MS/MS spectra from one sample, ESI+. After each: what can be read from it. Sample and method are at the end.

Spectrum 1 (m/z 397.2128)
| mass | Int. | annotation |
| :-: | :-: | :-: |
| 272.128 | 999 | C16H18NO3+ |
| 170.118 | 284 | C9H16NO2+ |
| 353.207 | 200 |  |
| 273.131 | 189 |  |
| 126.091 | 140 | C7H12NO+ |
| 299.200 | 137 | C20H27O2+ |
| 83.086 | 92 | C6H11+ |
| 379.263 | 84 |  |
| 81.070 | 72 | C6H9+ |
| 95.086 | 69 | C7H11+ |
| 138.091 | 56 | C8H12NO+ |
| 55.055 | 55 | C4H7+ |
| 121.101 | 53 |  |
| 145.101 | 53 | C11H13+ |
Interpretation: Ion formula probably C23H29N2O4+. A better scan would help confirm this. Observed at 168 s.

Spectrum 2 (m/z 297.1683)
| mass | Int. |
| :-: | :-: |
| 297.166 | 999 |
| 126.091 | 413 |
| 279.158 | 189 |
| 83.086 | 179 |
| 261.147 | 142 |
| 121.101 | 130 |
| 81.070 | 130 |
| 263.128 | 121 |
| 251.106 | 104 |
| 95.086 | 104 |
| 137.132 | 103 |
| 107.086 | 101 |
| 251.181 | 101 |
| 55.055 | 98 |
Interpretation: Mass differences fit H2O to 279.158, 2 H2O to 261.147. Small ions: 137.132 C10H17+, 107.086 C8H11+, 95.086 C7H11+, 83.086 C6H11+, 81.070 C6H9+, 55.055 C4H7+. Observed at 169 s.

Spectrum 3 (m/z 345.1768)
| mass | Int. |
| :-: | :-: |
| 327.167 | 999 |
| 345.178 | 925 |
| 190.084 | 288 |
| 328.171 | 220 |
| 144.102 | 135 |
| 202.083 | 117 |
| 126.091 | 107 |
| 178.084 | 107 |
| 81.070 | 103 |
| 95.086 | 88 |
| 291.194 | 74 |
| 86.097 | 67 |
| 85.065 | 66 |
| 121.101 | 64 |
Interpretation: Mass differences fit H2O to 327.167. Tentative formulas, best first: C14H25N4O6+ (score 0.63, explains 86%). Top candidate: [M+H]+ of C14H24N4O6. Under C14H25N4O6+: fragment formulas: 327.167 C14H23N4O5+, 144.102 C7H14NO2+, 126.091 C7H12NO+, 95.086 C7H11+, 86.097 C5H12N+, 85.065 C5H9O+, 81.070 C6H9+. Observed at 169 s.

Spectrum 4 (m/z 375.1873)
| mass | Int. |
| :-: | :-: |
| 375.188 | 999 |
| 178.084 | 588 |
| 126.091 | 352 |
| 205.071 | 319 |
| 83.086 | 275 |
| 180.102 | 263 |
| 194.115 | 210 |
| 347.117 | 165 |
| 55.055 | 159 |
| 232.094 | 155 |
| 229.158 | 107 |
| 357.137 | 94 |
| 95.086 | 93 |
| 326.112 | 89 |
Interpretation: Small ions: 95.086 C7H11+, 83.086 C6H11+, 55.055 C4H7+. Observed at 170 s.

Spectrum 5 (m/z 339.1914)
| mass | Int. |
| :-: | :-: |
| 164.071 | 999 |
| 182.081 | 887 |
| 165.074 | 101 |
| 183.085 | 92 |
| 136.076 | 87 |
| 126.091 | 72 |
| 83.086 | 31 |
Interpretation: Tentative formulas, best first: C17H27N2O5+ (score 0.69, explains 80%). Under C17H27N2O5+: peaks explained: 182.081 C9H12NO3+, 164.071 C9H10NO2+, 136.076 C8H10NO+, 126.091 C7H12NO+. Observed at 171 s.

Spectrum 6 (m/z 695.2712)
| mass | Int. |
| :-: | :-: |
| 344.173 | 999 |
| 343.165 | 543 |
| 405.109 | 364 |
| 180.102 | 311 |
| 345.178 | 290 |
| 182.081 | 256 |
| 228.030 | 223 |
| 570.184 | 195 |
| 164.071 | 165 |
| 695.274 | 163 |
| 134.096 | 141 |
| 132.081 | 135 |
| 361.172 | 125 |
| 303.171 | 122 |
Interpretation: Small ions: 134.096 C9H12N+, 132.081 C9H10N+. Observed at 171 s.

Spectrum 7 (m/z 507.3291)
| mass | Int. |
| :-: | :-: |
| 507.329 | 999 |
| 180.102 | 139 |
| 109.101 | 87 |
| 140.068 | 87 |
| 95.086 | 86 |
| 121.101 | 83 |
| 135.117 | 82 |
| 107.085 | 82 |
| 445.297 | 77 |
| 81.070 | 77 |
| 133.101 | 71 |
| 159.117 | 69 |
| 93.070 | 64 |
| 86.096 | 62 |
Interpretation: Small ions: 159.117 C12H15+, 135.117 C10H15+, 109.101 C8H13+, 107.085 C8H11+, 95.086 C7H11+, 93.070 C7H9+, 86.096 C5H12N+, 81.070 C6H9+. Possible markers: 86.096 (leucine or isoleucine immonium). Observed at 173 s.

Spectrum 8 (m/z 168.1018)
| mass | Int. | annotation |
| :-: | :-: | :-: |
| 108.081 | 999 | C7H10N+ |
| 84.960 | 697 |  |
| 168.102 | 227 | C9H14NO2+ precursor |
| 102.970 | 132 |  |
| 109.084 | 84 |  |
| 150.091 | 58 | C9H12NO+ |
| 107.086 | 56 | C8H11+ |
| 120.981 | 50 |  |
| 93.070 | 48 | C7H9+ |
| 143.997 | 44 |  |
| 81.070 | 43 | C6H9+ |
Interpretation: Ion formula probably C9H14NO2+. Observed at 174 s.

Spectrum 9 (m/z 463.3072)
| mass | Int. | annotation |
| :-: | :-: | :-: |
| 140.068 | 999 |  |
| 180.102 | 509 |  |
| 427.285 | 460 | C27H39O4+ |
| 445.296 | 357 | C27H41O5+ |
| 81.070 | 308 | C6H9+ |
| 409.273 | 308 | C27H37O3+ |
| 109.101 | 281 | C8H13+ |
| 181.106 | 259 | C7H17O5+ |
| 95.086 | 257 | C7H11+ |
| 107.085 | 188 | C8H11+ |
| 121.101 | 178 |  |
| 133.101 | 176 |  |
| 99.080 | 174 | C6H11O+ |
| 145.101 | 152 | C11H13+ |
Interpretation: Ion formula C27H43O6+; adduct and structure open. A better scan would help confirm this. Observed at 174 s.

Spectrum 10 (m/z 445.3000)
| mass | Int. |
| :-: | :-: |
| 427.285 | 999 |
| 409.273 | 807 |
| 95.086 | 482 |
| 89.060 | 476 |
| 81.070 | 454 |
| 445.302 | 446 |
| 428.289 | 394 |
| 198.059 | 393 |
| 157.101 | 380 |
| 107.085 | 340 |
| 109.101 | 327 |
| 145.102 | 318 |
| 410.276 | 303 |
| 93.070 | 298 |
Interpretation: Small ions: 157.101 C12H13+, 145.102 C11H13+, 109.101 C8H13+, 107.085 C8H11+, 95.086 C7H11+, 93.070 C7H9+, 89.060 C4H9O2+, 81.070 C6H9+. Possible markers: 89.060 (polyethylene glycol unit). Observed at 174 s.

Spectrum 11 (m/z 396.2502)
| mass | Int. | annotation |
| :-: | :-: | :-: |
| 396.249 | 999 | C20H34N3O5+ precursor |
| 110.071 | 350 | C5H8N3+ |
| 350.244 | 225 | C19H32N3O3+ |
| 156.077 | 207 | C6H10N3O2+ |
| 81.070 | 135 | C6H9+ |
| 109.101 | 126 | C8H13+ |
| 107.085 | 116 | C8H11+ |
| 126.091 | 106 | C7H12NO+ |
| 95.085 | 105 | C7H11+ |
| 121.101 | 92 |  |
| 133.101 | 84 |  |
| 157.101 | 84 | C12H13+ |
| 145.101 | 82 | C11H13+ |
| 251.180 | 79 | C19H23+ |
Interpretation: Likely formula C20H33N3O5 ([M+H]+, ion C20H34N3O5+). Class: Carboxylic acids and derivatives. Observed at 175 s.
Candidates for C20H33N3O5 [M+H]+, with the chance of each: O=C(O)CCCCCCCCCCCCC(=O)NC(Cc1cnc[nH]1)C(=O)O (in silico) 15% | CCCCCCCCCCOC(=O)CCC(=O)NC(Cc1cnc[nH]1)C(=O)O (in silico) 3% | none of these 82%

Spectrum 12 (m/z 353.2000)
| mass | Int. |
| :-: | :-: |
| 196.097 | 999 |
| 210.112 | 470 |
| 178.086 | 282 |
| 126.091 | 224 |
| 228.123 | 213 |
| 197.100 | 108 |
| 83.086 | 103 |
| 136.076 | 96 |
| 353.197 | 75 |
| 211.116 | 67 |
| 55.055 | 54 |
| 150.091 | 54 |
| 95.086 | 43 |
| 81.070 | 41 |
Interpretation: Small ions: 83.086 C6H11+, 55.055 C4H7+. Observed at 175 s.

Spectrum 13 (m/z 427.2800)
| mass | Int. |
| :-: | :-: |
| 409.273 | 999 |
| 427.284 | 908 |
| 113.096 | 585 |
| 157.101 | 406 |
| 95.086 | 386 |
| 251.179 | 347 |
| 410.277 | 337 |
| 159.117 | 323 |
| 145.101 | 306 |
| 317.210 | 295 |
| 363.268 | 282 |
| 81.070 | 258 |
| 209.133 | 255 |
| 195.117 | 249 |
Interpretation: Small ions: 159.117 C12H15+, 157.101 C12H13+, 145.101 C11H13+, 95.086 C7H11+, 81.070 C6H9+. Observed at 175 s.

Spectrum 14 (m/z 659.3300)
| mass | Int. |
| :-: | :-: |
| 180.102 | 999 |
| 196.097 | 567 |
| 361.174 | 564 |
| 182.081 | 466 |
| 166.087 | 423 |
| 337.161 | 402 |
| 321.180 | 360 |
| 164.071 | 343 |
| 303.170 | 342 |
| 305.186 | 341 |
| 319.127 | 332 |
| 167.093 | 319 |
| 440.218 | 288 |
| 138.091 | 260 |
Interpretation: No annotation. Observed at 175 s.

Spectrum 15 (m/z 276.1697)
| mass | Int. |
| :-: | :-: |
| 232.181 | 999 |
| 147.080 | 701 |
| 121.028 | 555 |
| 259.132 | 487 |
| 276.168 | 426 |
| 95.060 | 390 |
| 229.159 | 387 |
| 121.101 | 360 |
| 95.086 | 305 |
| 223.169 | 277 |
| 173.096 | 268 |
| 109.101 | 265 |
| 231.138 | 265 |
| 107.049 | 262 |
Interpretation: Mass differences fit CO2 to 232.181. Tentative formulas, best first: C15H22N3O2+ (score 0.68, explains 95%). Top candidate: [M+H]+ of C15H21N3O2. Under C15H22N3O2+: fragment formulas: 232.181 C14H22N3+, 173.096 C12H13O+, 147.080 C10H11O+, 121.028 C7H5O2+, 109.101 C8H13+, 107.049 C7H7O+, 95.086 C7H11+, 95.060 C5H7N2+. Observed at 176 s.

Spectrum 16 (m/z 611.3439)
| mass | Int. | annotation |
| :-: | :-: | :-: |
| 345.181 | 999 | C19H25N2O4+ |
| 611.344 | 383 | C33H47N4O7+ precursor |
| 470.265 | 367 | C26H36N3O5+ |
| 166.086 | 284 | C9H12NO2+ |
| 486.260 | 264 | C26H36N3O6+ |
| 180.102 | 254 | C10H14NO2+ |
| 346.184 | 238 |  |
| 86.097 | 125 | C5H12N+ |
| 471.269 | 112 |  |
| 98.060 | 96 | C5H8NO+ |
| 126.091 | 94 | C7H12NO+ |
| 83.086 | 86 | C6H11+ |
| 487.263 | 85 |  |
| 124.076 | 84 | C7H10NO+ |
Interpretation: Likely formula C33H46N4O7 ([M+H]+, ion C33H47N4O7+). Class: Tetrapyrroles and derivatives. Observed at 176 s.
Candidates for C33H46N4O7 [M+H]+, with the chance of each: CCC1C(C=C2NC(Cc3[nH]c(CC4NC(=O)C(C(C)O)=C4C)c(C)c3CCC(=O)O)=C(CCC(=O)O)C2C)NC(=O)C1C 9% | CCC1C(CC2=NC(Cc3[nH]c(CC4NC(=O)C(CCO)=C4C)c(C)c3CCC(=O)O)C(CCC(=O)O)=C2C)NC(=O)C1C (in silico) 7% | CCC1=C(C)C(Cc2[nH]c(Cc3[nH]c(CC4NC(=O)C(C)C4CCO)c(C)c3CCC(=O)O)c(CCC(=O)O)c2C)NC1=O (in silico) 4% | none of these 80%

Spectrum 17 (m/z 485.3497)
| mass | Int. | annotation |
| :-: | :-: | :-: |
| 140.068 | 999 |  |
| 395.295 | 942 | C27H39O2+ |
| 251.179 | 868 | C19H23+ |
| 377.283 | 827 |  |
| 269.190 | 741 |  |
| 413.308 | 731 |  |
| 95.086 | 717 | C7H11+ |
| 81.070 | 682 | C6H9+ |
| 109.101 | 666 | C8H13+ |
| 159.117 | 633 | C12H15+ |
| 125.096 | 616 | C8H13O+ |
| 107.085 | 564 | C8H11+ |
| 281.226 | 536 |  |
| 93.070 | 532 | C7H9+ |
Interpretation: Ion formula probably C27H49O7+. A better scan would help confirm this. Observed at 178 s.

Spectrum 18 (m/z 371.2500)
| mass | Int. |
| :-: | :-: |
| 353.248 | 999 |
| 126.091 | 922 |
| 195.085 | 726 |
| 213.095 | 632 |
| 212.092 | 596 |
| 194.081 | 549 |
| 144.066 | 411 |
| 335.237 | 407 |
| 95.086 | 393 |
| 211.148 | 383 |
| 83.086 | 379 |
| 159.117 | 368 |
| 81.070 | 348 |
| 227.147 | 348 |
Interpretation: Small ions: 159.117 C12H15+, 144.066 C6H10NO3+, 95.086 C7H11+, 83.086 C6H11+, 81.070 C6H9+. Observed at 178 s.

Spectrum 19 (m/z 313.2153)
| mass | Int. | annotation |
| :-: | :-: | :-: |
| 259.133 | 999 |  |
| 313.215 | 596 | C21H29O2+ precursor |
| 126.091 | 593 |  |
| 171.117 | 264 | C13H15+ |
| 260.136 | 264 |  |
| 83.086 | 254 | C6H11+ |
| 81.070 | 224 | C6H9+ |
| 267.174 | 214 | C19H23O+ |
| 249.164 | 212 | C19H21+ |
| 186.103 | 207 | C13H14O+• |
| 295.205 | 193 | C21H27O+ |
| 95.086 | 178 | C7H11+ |
| 145.101 | 175 | C11H13+ |
| 107.086 | 172 | C8H11+ |
Interpretation: Ion formula C21H29O2+; adduct and structure open. Observed at 178 s.
Candidates for C21H30O3 [M+H-H2O]+, with the chance of each: Bezisterim, C#CC1(O)CCC2C3C(O)C=C4CC(O)CCC4(C)C3CCC21C 15% | none of these 85%

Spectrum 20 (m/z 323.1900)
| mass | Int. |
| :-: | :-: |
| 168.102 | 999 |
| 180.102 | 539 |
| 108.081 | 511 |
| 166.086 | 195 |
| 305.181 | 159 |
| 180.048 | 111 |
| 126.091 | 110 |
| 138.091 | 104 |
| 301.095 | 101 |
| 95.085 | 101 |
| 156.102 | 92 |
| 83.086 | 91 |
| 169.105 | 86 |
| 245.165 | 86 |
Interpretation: Mass differences fit H2O to 305.181. Small ions: 108.081 C7H10N+, 95.085 C7H11+, 83.086 C6H11+. Observed at 179 s.

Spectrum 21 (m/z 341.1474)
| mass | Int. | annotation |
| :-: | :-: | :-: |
| 341.147 | 999 | C17H22N2NaO4+ precursor |
| 126.091 | 853 | C7H12NO+ |
| 217.071 | 471 | C10H12NNaO3+• |
| 83.086 | 313 | C6H11+ |
| 60.045 | 173 | C2H6NO+ |
| 55.055 | 150 | C4H7+ |
| 180.048 | 111 |  |
| 280.191 | 88 |  |
| 127.095 | 86 |  |
| 198.058 | 77 |  |
| 102.055 | 68 | C4H8NO2+ |
| 218.075 | 61 |  |
| 259.133 | 61 | C16H19O3+ |
| 81.070 | 60 | C6H9+ |
Interpretation: Likely formula C17H22N2O4 ([M+Na]+, ion C17H22N2NaO4+). This ion alone may not settle the call. Observed at 179 s.

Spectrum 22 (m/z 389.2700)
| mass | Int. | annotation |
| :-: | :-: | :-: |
| 353.247 | 999 | C24H33O2+ |
| 273.221 | 730 | C19H29O+ |
| 255.210 | 663 | C19H27+ |
| 147.117 | 617 | C11H15+ |
| 371.259 | 617 | C24H35O3+ |
| 121.101 | 428 |  |
| 81.070 | 423 | C6H9+ |
| 107.086 | 412 | C8H11+ |
| 335.237 | 397 | C24H31O+ |
| 95.086 | 395 | C7H11+ |
| 159.117 | 369 | C12H15+ |
| 354.251 | 344 |  |
| 145.101 | 329 | C11H13+ |
| 119.086 | 323 | C9H11+ |
Interpretation: [M+H-2H2O]+ of C24H40O6; probably CC(CCC(=O)O)C1CCC2C3C(O)C(O)C4CC(O)CCC4(C)C3CC(O)C12C or a near isomer. Class: Steroids and steroid derivatives. Observed at 179 s.
Candidates, with the chance of each: 3beta,7alpha,12alpha-Trihydroxychol-5-en-24-oic Acid, CC(CCC(=O)O)C1CCC2C3C(O)C=C4CC(O)CCC4(C)C3CC(O)C12C as [M+H-H2O]+ 11% | CC(CCC(=O)O)C1CCC2C3C(O)C(O)C4CC(O)CCC4(C)C3CC(O)C12C as [M+H-2H2O]+ 5% | CC(CCC(=O)O)C1CCC2C3C(=O)C(O)C4CC(O)CCC4(C)C3CCC12C as [M+H-H2O]+ 4% | none of these 80%

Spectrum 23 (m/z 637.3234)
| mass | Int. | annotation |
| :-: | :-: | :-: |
| 344.173 | 999 | C19H24N2O4+• |
| 343.165 | 322 | C19H23N2O4+ |
| 345.177 | 181 |  |
| 637.323 | 104 | C34H45N4O8+ precursor |
| 469.257 | 55 |  |
| 271.144 | 53 | C16H19N2O2+ |
| 512.239 | 35 |  |
Interpretation: Likely formula C17H22N2O4 ([2M+H]+, ion C34H45N4O8+). This ion alone may not settle the call. Observed at 179 s.

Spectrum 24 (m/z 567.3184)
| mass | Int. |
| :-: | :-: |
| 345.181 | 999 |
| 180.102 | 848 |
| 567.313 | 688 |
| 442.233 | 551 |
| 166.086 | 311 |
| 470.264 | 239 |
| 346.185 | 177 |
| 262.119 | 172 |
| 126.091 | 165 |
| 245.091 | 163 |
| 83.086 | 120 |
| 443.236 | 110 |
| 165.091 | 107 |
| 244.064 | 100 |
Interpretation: Small ions: 126.091 C7H12NO+, 83.086 C6H11+. Observed at 180 s.

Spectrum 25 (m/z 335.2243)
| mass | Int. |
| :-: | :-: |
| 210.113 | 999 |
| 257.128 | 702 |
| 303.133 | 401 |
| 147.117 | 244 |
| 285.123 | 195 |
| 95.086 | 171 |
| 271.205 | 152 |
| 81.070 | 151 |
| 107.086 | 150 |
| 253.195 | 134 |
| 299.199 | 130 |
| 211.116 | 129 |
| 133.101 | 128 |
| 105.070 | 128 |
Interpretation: Ion formula probably C20H31O4+. Much of the strong signal is not assigned to this ion. Observed at 180 s.

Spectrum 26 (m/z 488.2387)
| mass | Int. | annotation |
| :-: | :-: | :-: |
| 345.145 | 999 | C18H21N2O5+ |
| 180.102 | 875 | C10H14NO2+ |
| 166.086 | 694 | C9H12NO2+ |
| 148.076 | 462 | C9H10NO+ |
| 194.081 | 313 | C10H12NO3+ |
| 319.165 | 309 | C17H23N2O4+ |
| 301.154 | 307 | C17H21N2O3+ |
| 346.148 | 295 |  |
| 273.160 | 250 | C16H21N2O2+ |
| 303.169 | 246 | C17H23N2O3+ |
| 362.191 | 210 | C15H28N3O7+ |
| 381.279 | 208 |  |
| 399.289 | 200 |  |
| 129.091 | 150 | C7H13O2+ |
Interpretation: Likely formula C25H33N3O7 ([M+H]+, ion C25H34N3O7+). A better scan would help confirm this. Observed at 180 s.

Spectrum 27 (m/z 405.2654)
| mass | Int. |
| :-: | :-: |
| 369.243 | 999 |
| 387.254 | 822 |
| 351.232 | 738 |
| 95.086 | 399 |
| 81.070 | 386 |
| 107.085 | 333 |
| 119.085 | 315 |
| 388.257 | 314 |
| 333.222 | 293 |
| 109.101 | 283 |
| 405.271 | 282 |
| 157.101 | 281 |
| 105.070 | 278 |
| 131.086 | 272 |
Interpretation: Mass differences fit H2O to 387.254, 2 H2O to 369.243. Small ions: 157.101 C12H13+, 131.086 C10H11+, 119.085 C9H11+, 109.101 C8H13+, 107.085 C8H11+, 105.070 C8H9+, 95.086 C7H11+, 81.070 C6H9+. Observed at 181 s.

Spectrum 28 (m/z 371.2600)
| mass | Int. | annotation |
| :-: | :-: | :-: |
| 353.248 | 999 | C24H33O2+ |
| 126.091 | 497 |  |
| 81.070 | 349 | C6H9+ |
| 354.251 | 324 |  |
| 211.148 | 317 | C16H19+ |
| 335.237 | 310 | C24H31O+ |
| 159.117 | 302 | C12H15+ |
| 95.086 | 299 | C7H11+ |
| 157.101 | 280 | C12H13+ |
| 145.101 | 260 | C11H13+ |
| 107.085 | 239 | C8H11+ |
| 93.070 | 219 | C7H9+ |
| 147.117 | 206 | C11H15+ |
| 121.101 | 205 |  |
Interpretation: Ion formula probably C24H35O3+. Observed at 181 s.

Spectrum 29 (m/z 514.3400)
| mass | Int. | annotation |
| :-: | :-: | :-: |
| 443.279 | 999 | C27H39O5+ |
| 297.220 | 748 |  |
| 279.211 | 494 | C21H27+ |
| 425.268 | 447 | C27H37O4+ |
| 444.284 | 281 |  |
| 407.258 | 201 |  |
| 180.102 | 189 | C10H14NO2+ |
| 298.224 | 164 |  |
| 426.274 | 128 |  |
| 95.086 | 125 | C7H11+ |
| 107.085 | 124 | C8H11+ |
| 461.286 | 124 |  |
| 127.075 | 107 | C7H11O2+ |
| 159.116 | 106 | C12H15+ |
Interpretation: Likely formula C27H44O8 ([M+NH4]+, ion C27H48NO8+). Observed at 181 s.

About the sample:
Species: Rattus norvegicus
MS platform: Q Exactive
Preparation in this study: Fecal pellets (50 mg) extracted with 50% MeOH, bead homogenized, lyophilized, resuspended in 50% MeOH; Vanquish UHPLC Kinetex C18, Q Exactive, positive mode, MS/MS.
Material: feces
Title: ONR RatStudy
Keywords: Sleep Deprivation
